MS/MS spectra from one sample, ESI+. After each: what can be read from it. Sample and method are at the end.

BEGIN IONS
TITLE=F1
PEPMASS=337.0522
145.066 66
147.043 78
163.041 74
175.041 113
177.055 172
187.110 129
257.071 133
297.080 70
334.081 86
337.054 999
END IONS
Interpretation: Composition C13H14NaO9+; not identified further. This ion alone may not settle the call. It comes off at 1.6 min.

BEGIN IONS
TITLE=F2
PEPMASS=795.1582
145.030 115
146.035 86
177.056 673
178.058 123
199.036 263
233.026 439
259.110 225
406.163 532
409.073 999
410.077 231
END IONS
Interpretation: [2M+Na]+ of C16H18O11; best candidate, uncertain: O-Feruloylgalactaric acid, COc1cc(C=CC(=O)OC(C(=O)O)C(O)C(O)C(O)C(=O)O)ccc1O. This ion alone may not settle the call. Estimated probability 0.59. It comes off at 1.6 min.
Annotated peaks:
  177.056 C10H9O3+
  199.036 C10H8NaO3+

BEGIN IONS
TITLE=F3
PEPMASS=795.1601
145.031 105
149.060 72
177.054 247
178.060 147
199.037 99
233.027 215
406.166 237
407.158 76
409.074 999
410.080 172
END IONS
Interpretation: [2M+Na]+ of C16H18O11, probably O-Feruloylgalactaric acid, COc1cc(C=CC(=O)OC(C(=O)O)C(O)C(O)C(O)C(=O)O)ccc1O. This ion alone may not settle the call. Estimated probability 0.79. It comes off at 1.7 min.
Annotated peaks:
  149.060 C9H9O2+
  177.054 C10H9O3+ feruloyl acylium
  407.158 C26H24NaO3+

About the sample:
Organism: Citrus sinensis
Instrument: maXis 4G
Study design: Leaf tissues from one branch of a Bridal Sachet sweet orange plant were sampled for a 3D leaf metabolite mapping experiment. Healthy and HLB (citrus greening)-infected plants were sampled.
Run details: material: leaf; extract: ethanol (100%)
Study: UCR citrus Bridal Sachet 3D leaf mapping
